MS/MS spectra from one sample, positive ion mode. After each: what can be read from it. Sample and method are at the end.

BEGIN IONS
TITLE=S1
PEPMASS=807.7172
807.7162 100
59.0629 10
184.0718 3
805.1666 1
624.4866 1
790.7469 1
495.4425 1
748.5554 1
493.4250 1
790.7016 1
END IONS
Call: Tentative composition C49H95N2O6+. This ion alone may not settle the call. It comes off at 590 s.

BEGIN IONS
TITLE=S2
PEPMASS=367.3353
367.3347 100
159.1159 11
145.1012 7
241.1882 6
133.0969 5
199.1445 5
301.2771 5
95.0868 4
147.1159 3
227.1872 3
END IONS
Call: Composition C27H43+; not identified further. It comes off at 588 s.

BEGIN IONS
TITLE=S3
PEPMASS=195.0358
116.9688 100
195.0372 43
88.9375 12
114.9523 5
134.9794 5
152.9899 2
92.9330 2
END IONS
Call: Likely inorganic or metal-containing ion. Estimated probability 0.80. It comes off at 585 s.

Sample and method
Organism or sample type: Homo sapiens
Method: positive mode
Time: 3 months
Treatment: aromatase inhibitor therapy
Material: serum
Clinical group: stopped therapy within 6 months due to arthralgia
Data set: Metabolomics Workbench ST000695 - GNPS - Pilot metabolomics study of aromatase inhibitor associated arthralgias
